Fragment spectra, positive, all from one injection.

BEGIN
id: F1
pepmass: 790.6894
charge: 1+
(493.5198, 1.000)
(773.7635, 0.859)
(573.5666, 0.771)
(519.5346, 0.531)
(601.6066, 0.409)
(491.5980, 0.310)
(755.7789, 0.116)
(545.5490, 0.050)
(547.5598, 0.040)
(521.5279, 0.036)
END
Composition C49H92NO6+; not identified further. This scan alone may not settle the call. It comes off at 26.1 min.

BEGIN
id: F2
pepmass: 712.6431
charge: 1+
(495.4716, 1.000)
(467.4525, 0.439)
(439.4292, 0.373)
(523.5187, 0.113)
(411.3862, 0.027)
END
Ion formula probably C43H86NO6+. Some main peaks are unassigned, so the spectrum may be mixed. It comes off at 26.0 min.

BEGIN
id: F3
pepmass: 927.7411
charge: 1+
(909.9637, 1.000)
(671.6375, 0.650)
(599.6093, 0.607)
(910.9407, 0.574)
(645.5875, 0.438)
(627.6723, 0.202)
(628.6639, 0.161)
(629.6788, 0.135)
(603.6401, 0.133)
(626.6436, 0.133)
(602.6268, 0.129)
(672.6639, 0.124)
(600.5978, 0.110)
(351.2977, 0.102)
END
Composition C59H100NaO6+; not identified further. This scan alone may not settle the call. It comes off at 27.4 min.

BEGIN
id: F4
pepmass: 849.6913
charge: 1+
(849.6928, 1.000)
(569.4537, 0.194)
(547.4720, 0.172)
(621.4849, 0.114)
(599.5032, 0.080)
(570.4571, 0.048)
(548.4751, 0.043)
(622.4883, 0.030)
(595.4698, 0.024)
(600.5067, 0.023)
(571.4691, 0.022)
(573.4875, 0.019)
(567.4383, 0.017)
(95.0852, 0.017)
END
Ion formula probably C53H94NaO6+. It comes off at 26.8 min.
Annotated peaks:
849.6928 precursor
621.4849 C39H66NaO4+
599.5032 C39H67O4+
573.4875 C37H65O4+
547.4720 C35H63O4+
95.0852 C7H11+

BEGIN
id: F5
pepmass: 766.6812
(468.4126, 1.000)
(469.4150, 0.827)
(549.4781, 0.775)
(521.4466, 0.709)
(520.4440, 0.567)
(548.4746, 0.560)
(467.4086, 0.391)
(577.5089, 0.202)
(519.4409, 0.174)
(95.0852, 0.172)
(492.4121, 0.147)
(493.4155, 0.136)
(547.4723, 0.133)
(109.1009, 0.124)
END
Ion formula probably C47H90NO6+. What was isolated is the M+2 isotope of that ion. It comes off at 26.1 min.

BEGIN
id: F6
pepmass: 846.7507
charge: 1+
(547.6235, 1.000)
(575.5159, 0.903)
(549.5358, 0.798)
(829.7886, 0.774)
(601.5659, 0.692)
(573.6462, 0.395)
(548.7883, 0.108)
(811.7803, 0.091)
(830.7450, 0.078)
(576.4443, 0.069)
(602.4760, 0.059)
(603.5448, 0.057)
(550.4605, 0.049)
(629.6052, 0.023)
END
Composition C53H100NO6+; not identified further. This scan alone may not settle the call. It comes off at 27.2 min.

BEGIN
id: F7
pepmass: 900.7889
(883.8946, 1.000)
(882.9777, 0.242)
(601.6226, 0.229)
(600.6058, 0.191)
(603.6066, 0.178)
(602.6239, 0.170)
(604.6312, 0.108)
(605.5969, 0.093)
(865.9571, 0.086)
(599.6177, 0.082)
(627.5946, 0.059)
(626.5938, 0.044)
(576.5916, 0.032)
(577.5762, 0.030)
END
Ion formula probably C57H104NO6+. What was isolated is the M+2 isotope of that ion. It comes off at 27.5 min.

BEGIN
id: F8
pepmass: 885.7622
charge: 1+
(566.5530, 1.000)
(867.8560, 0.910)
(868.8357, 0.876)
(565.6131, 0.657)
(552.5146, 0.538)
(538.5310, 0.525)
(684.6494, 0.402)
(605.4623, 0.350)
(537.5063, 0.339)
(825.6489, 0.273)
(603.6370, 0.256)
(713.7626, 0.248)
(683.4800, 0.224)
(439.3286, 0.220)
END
Ion formula probably C55H101N2O6+. Another ion of the same compound would help confirm this. It comes off at 26.9 min.
Annotated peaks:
713.7626 C49H97N2+ (C6H4O6 lost)
684.6494 C42H86NO5+
605.4623 C36H63NO6+•
566.5530 C39H70N2+•
552.5146 C38H66NO+
439.3286 C25H45NO5+•

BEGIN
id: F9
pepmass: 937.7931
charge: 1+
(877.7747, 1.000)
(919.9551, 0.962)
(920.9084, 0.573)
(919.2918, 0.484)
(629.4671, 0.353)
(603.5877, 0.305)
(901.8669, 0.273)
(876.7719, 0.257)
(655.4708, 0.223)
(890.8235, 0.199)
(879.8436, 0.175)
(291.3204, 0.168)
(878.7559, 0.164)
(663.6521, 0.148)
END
Ion formula probably C59H105N2O6+. Another ion of the same compound would help confirm this. It comes off at 26.9 min.

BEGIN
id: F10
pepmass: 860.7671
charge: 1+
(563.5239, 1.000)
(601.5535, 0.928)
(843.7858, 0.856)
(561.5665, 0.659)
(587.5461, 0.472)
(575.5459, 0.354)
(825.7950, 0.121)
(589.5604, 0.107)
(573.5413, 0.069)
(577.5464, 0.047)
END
Composition C54H102NO6+; not identified further. Class: Glycerolipids. This scan alone may not settle the call. It comes off at 27.5 min.
Annotated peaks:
601.5535 C40H73O3+

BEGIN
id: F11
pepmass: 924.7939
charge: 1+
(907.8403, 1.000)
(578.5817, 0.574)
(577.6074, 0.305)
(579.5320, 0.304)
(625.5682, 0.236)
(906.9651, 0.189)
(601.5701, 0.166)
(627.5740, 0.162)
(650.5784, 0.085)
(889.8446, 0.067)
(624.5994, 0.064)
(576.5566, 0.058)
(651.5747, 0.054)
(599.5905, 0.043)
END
Composition C59H106NO6+; not identified further. This scan alone may not settle the call. It comes off at 27.4 min.

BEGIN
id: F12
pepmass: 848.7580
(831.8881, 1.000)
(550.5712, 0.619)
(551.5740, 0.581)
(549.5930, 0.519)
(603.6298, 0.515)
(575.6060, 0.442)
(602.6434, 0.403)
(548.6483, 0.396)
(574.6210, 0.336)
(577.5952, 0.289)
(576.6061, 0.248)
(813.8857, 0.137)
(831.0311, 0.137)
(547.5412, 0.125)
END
Ion formula probably C53H100NO6+. What was isolated is the M+2 isotope of that ion. It comes off at 27.2 min.

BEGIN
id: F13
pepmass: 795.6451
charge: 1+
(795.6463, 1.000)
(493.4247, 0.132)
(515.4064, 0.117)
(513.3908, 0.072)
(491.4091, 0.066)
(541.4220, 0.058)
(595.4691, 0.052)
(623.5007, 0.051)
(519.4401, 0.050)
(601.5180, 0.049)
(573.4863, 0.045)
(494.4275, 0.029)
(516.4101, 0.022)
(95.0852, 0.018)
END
Ion formula probably C49H88NaO6+. It comes off at 26.1 min.
Annotated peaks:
795.6463 precursor
623.5007 C39H68NaO4+ (C10H20O2 lost)
601.5180 C39H69O4+ (C10H19NaO2 lost)
595.4691 C37H64NaO4+
519.4401 C33H59O4+
515.4064 C31H56NaO4+
493.4247 C31H57O4+
491.4091 C31H55O4+
95.0852 C7H11+

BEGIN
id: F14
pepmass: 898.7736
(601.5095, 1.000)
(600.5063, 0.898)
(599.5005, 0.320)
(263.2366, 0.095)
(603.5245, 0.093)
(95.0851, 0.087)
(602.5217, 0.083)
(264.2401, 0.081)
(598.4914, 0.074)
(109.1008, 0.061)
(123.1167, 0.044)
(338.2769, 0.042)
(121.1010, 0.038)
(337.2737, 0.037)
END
Composition C57H102NO6+; not identified further. What was isolated is the M+2 isotope of that ion. It comes off at 26.9 min.

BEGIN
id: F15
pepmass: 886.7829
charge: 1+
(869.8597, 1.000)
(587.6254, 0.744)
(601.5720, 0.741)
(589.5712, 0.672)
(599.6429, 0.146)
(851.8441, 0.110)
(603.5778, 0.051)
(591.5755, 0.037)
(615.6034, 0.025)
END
Composition C56H104NO6+; not identified further. This scan alone may not settle the call. It comes off at 27.5 min.

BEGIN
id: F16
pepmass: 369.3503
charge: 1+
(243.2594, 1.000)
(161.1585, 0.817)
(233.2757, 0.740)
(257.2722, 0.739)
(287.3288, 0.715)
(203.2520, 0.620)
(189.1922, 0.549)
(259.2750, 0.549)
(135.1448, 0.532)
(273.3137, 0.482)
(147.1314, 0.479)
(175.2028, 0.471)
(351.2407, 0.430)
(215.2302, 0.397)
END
Composition C27H45+; not identified further. This scan alone may not settle the call. Some main peaks are unassigned, so the spectrum may be mixed. It comes off at 25.9 min.

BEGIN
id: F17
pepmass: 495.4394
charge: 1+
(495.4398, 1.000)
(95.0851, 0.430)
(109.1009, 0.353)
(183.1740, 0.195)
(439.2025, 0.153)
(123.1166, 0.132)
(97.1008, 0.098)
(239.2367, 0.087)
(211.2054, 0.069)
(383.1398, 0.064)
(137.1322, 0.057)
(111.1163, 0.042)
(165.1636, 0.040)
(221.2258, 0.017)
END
Ion formula probably C31H59O4+. It comes off at 26.0 min.
Annotated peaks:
495.4398 precursor
239.2367 C16H31O+
221.2258 C16H29+
211.2054 C14H27O+
183.1740 C12H23O+
165.1636 C12H21+
137.1322 C10H17+
123.1166 C9H15+
111.1163 C8H15+
109.1009 C8H13+
97.1008 C7H13+
95.0851 C7H11+

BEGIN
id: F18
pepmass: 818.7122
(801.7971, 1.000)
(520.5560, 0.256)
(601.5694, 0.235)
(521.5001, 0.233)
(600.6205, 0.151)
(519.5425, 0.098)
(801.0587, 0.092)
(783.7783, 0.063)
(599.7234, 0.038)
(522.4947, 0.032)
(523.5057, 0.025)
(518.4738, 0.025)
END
Ion formula probably C51H94NO6+. What was isolated is the M+2 isotope of that ion. It comes off at 26.2 min.

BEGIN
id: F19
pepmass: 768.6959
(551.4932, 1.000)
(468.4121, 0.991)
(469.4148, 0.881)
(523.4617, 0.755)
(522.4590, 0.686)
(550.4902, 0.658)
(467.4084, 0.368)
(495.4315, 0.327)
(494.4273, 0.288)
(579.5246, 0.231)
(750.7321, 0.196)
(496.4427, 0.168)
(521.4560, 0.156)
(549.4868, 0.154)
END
Ion formula probably C47H92NO6+. What was isolated is the M+2 isotope of that ion. It comes off at 26.6 min.

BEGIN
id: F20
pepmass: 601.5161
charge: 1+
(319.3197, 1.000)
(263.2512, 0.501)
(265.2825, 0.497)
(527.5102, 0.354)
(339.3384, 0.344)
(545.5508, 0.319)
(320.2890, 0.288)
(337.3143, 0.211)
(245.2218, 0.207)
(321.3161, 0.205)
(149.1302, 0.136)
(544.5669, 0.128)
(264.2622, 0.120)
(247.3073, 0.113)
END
Ion formula probably C39H69O4+. This scan alone may not settle the call. It comes off at 27.3 min.

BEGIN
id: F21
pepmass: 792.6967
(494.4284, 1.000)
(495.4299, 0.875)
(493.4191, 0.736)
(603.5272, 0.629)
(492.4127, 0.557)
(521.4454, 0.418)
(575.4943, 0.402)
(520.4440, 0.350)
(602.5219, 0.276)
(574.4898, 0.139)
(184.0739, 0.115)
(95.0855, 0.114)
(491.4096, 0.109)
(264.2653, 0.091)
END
Ion formula probably C49H92NO6+. What was isolated is the M+2 isotope of that ion. It comes off at 26.1 min.

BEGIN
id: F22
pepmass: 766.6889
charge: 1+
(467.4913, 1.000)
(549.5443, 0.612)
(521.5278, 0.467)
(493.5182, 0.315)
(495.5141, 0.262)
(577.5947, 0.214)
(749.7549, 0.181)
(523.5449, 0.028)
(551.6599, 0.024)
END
Composition C47H92NO6+; not identified further. This scan alone may not settle the call. It comes off at 26.7 min.

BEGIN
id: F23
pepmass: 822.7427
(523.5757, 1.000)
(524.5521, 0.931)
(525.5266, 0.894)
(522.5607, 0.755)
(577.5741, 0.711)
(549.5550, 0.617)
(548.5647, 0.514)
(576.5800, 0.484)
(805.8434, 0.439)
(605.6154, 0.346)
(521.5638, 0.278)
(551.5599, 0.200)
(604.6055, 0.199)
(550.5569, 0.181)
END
Composition C51H98NO6+; not identified further. What was isolated is the M+2 isotope of that ion. It comes off at 27.2 min.

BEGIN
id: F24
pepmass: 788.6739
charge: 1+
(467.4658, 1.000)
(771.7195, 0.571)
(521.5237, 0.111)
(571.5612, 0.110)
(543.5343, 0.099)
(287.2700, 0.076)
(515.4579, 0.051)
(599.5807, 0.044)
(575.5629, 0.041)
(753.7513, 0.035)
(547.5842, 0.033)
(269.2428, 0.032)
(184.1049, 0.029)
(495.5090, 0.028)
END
Composition C49H90NO6+; not identified further. This scan alone may not settle the call. It comes off at 25.9 min.

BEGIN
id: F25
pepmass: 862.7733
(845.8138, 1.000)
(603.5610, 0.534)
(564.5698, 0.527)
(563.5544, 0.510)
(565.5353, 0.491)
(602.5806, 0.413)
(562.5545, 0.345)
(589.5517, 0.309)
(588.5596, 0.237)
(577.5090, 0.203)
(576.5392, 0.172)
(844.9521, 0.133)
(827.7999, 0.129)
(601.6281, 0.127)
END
Ion formula probably C54H102NO6+. What was isolated is the M+2 isotope of that ion. It comes off at 27.5 min.

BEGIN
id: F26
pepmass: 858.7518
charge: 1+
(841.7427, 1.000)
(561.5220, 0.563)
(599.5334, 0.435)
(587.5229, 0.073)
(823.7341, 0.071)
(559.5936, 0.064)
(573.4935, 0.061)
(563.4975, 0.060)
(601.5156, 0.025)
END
Ion formula probably C54H100NO6+. Some main peaks are unassigned, so the spectrum may be mixed. It comes off at 27.1 min.

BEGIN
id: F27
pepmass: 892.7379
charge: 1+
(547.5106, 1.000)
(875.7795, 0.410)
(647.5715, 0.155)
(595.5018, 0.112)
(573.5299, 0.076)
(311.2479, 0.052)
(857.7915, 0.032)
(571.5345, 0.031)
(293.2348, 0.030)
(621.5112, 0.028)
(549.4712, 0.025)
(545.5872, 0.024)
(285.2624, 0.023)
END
Composition C57H98NO6+; not identified further. This scan alone may not settle the call. It comes off at 26.4 min.
Annotated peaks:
547.5106 C39H65N+•

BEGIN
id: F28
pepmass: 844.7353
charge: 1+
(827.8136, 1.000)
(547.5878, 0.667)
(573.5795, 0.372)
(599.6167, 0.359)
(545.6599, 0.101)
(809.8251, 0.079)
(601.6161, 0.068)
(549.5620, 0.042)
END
Ion formula probably C53H98NO6+. This scan alone may not settle the call. It comes off at 26.7 min.

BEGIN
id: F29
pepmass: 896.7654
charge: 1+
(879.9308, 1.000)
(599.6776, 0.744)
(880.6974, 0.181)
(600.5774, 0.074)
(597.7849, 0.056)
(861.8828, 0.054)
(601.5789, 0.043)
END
Ion formula probably C57H102NO6+. This scan alone may not settle the call. Some main peaks are unassigned, so the spectrum may be mixed. It comes off at 26.8 min.

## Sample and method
Sample origin: Homo sapiens
Mass spectrometer: LTQ Velos ETD
Sample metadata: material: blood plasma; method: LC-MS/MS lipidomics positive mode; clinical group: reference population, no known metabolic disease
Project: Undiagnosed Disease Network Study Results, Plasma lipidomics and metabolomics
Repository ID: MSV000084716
